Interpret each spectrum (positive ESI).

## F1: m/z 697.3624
m/z 356.2129, i 100, assignment C26H28O+•
m/z 283.0761, i 98, assignment C20H11O2+
m/z 182.1396, i 99
Result: C30H58NaO16+; most likely C30H58O16 as [M+Na]+. No structure assigned. This ion alone may not settle the call. Confidence 0.76. tR 436 s.

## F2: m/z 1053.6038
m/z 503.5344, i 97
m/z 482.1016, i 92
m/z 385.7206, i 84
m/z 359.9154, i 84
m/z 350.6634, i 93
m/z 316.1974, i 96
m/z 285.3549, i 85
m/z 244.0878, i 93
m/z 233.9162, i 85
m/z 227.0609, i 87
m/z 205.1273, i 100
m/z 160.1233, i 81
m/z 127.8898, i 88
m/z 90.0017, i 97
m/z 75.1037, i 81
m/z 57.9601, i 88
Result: Tentative composition C46H94NaO24+. This ion alone may not settle the call. tR 565 s.

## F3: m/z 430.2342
m/z 430.2329, i 100, assignment C23H32N3O5+ (precursor)
m/z 412.2271, i 2
m/z 412.1854, i 1
m/z 367.1403, i 2
m/z 349.1311, i 2
m/z 335.1135, i 1
m/z 277.0861, i 1
m/z 161.0808, i 2, assignment C7H13O4+
m/z 157.1012, i 1
m/z 133.0863, i 7
m/z 131.0705, i 11, assignment C6H11O3+
m/z 117.0545, i 6, assignment C5H9O3+
m/z 114.0553, i 1
m/z 99.0439, i 32, assignment C5H7O2+
m/z 89.0596, i 14
m/z 87.0439, i 19, assignment C4H7O2+
m/z 85.0931, i 1
m/z 73.0284, i 2, assignment C3H5O2+
Result: Tentative composition C23H32N3O5+. Confidence 0.70. tR 427 s.

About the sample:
Source given for the study: environmental samples
Mass spectrometer: Q Exactive
Preparation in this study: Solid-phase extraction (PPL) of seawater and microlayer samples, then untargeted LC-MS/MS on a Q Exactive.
This injection: material: total organic matter; extract: solid-phase extraction (PPL); setting: seaspray mesocosm
Project: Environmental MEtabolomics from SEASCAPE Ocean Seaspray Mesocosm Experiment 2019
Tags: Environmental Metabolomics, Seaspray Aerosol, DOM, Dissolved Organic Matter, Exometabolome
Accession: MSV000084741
